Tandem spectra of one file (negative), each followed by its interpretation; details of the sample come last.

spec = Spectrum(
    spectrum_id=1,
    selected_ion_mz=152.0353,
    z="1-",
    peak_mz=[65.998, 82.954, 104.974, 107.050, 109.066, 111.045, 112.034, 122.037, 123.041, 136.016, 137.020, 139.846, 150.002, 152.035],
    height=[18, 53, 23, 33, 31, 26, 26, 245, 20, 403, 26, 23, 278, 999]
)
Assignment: [M-H]- of C7H7NO3; a weak lead is 4-methyl-2-nitrophenol, Cc1ccc(O)c([N+](=O)[O-])c1 or something close to it. tR 169 s. Energy setting: 30.

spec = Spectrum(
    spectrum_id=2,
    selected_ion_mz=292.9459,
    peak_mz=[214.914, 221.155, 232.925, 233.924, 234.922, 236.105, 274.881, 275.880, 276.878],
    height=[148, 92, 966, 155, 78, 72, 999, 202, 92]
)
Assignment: Likely inorganic or metal-containing ion. The spectrum may be mixed. tR 170 s. Energy setting: 30.

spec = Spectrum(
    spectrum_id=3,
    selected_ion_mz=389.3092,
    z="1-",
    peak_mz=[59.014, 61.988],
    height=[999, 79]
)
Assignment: Small ions: 59.014 C2H3O2-. Ranked ion formulas (unconfirmed): C22H45O3S-, score 0.22. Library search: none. tR 170 s. Energy setting: 30.

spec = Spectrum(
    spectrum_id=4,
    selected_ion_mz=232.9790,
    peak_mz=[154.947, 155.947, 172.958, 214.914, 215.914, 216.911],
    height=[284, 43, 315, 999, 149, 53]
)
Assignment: Likely inorganic or metal-containing ion. The spectrum may be mixed. tR 171 s. Energy setting: 30.

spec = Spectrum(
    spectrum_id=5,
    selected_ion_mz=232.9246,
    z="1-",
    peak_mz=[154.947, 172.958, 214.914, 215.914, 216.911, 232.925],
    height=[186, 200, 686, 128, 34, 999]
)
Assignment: Likely inorganic or metal-containing ion. tR 172 s. Energy setting: 30.

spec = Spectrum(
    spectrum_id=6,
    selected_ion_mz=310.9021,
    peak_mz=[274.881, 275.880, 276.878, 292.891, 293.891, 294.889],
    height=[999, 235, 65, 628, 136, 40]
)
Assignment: Likely inorganic or metal-containing ion. tR 172 s. Energy setting: 30.

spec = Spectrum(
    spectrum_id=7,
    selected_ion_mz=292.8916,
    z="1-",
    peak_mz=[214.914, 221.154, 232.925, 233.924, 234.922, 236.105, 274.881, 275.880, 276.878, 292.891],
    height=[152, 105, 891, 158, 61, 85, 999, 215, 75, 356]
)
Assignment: Likely inorganic or metal-containing ion. tR 173 s. Energy setting: 30.

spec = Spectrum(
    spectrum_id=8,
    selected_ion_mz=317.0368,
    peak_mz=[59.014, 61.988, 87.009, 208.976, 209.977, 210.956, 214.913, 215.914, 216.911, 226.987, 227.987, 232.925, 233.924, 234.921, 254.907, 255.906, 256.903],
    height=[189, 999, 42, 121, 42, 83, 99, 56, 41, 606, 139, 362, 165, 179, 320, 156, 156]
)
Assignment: Likely inorganic or metal-containing ion. tR 173 s. Energy setting: 30.

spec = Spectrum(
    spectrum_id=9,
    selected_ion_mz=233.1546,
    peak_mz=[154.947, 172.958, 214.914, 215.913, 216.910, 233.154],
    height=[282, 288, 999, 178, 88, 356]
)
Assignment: Likely inorganic or metal-containing ion. The spectrum may be mixed. tR 174 s. Energy setting: 30.

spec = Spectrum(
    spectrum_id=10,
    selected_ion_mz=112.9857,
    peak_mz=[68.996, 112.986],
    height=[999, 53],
    annotation=["CF3- loss of CO2", "precursor"]
)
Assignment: [M-H]- of C2HF3O2; best candidate, uncertain: Trifluoroacetic acid, O=C(O)C(F)(F)F. tR 174 s. Energy setting: 30.
Ranked candidates for C2HF3O2 [M-H]-: Trifluoroacetic acid, O=C(O)C(F)(F)F 0.69; none of these 0.31

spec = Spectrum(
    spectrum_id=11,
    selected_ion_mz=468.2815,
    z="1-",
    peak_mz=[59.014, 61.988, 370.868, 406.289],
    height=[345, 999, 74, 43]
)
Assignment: Small ions: 59.014 C2H3O2-. Ranked ion formulas (unconfirmed): C21H42NO10-, score 0.75. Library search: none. tR 175 s. Energy setting: 30.

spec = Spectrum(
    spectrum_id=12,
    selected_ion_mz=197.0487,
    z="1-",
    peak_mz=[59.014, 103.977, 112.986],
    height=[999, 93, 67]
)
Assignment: Small ions: 59.014 C2H3O2-. Ranked ion formulas (unconfirmed): C6H13O5S-, score 0.88. Top candidate: [M-H]- of C6H14O5S. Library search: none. tR 175 s. Energy setting: 30.

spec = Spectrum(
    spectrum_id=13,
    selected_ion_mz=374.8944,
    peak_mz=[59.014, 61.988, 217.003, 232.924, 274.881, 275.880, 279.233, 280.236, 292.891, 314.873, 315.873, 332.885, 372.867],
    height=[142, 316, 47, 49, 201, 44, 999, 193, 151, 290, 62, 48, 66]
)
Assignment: Likely inorganic or metal-containing ion. This scan alone may not settle the call. The spectrum may be mixed. tR 175 s. Energy setting: 30.

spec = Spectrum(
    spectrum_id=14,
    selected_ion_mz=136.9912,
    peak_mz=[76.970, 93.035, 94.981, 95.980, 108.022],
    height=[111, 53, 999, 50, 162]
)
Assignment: Likely inorganic or metal-containing ion. The spectrum may be mixed. tR 176 s. Energy setting: 30.

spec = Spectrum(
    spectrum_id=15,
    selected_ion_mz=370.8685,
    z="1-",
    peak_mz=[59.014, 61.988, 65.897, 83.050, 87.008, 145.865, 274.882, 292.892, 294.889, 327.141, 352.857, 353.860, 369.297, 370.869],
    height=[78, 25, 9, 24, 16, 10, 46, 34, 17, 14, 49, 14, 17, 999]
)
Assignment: Reads as salt cluster ion (C2H4N2O10Cl2Na2K-). tR 179 s. Energy setting: 30.

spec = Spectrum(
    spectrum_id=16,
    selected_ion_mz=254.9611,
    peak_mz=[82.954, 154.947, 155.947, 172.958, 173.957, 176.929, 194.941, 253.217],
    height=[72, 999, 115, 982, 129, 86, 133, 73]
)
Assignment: Likely inorganic or metal-containing ion. The spectrum may be mixed. tR 180 s. Energy setting: 30.

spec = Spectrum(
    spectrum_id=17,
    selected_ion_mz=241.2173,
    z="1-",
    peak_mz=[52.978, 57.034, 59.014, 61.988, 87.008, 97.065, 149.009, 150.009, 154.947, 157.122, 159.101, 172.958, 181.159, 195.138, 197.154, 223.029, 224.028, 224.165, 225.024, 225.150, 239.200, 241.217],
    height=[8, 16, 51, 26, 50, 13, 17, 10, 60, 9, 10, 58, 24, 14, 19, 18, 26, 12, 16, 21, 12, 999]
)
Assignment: Ion formula probably C15H29O2-. tR 181 s. Energy setting: 30.

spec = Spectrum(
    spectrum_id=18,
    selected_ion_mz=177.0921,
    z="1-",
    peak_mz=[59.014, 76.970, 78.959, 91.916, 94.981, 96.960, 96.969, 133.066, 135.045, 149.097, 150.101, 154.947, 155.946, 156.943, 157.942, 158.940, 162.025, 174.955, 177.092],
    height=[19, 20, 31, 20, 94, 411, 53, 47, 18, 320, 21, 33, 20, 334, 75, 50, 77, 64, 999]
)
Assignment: Likely formula C11H14O2 ([M-H]-, ion C11H13O2-). tR 181 s. Energy setting: 30.

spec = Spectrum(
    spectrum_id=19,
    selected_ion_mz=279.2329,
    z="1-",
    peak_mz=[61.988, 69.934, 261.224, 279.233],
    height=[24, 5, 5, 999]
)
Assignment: Ion formula probably C18H31O2-. tR 181 s. Energy setting: 30.

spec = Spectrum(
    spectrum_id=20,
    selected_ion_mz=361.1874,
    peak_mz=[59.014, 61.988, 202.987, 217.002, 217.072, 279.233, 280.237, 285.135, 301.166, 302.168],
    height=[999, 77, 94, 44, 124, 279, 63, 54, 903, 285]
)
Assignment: Neutral losses: C2H4O2 to 301.166. Ranked ion formulas (unconfirmed): C17H29O8-, score 0.77. Top candidate: [M-H]- of C17H30O8. If C17H29O8-: fragments: 301.166 C15H25O6-, 285.135 C14H21O6-, 217.072 C9H13O6-, 59.014 C2H3O2-. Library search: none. tR 184 s. Energy setting: 30.

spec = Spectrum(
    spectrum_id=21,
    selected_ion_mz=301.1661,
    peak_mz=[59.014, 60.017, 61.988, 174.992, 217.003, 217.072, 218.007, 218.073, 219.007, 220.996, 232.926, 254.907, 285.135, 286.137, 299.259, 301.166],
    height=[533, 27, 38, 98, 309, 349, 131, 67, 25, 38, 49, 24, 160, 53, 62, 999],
    annotation=["C2H3O2-", "", "", "", "", "C9H13O6- loss of C6H12", "", "", "", "", "", "", "C14H21O6- loss of CH4", "", "", "precursor"]
)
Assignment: Ion formula probably C15H25O6-. This spectrum alone may not be enough to confirm it. tR 185 s. Energy setting: 30.

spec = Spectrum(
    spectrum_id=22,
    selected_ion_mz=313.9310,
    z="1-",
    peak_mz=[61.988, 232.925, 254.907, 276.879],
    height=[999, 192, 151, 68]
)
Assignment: Likely inorganic or metal-containing ion. tR 185 s. Energy setting: 30.

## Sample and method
Source: Homo sapiens
Acquired on: Thermo Q Exactive Orbitrap
Clinical group: healthy control
Material: blood serum
Run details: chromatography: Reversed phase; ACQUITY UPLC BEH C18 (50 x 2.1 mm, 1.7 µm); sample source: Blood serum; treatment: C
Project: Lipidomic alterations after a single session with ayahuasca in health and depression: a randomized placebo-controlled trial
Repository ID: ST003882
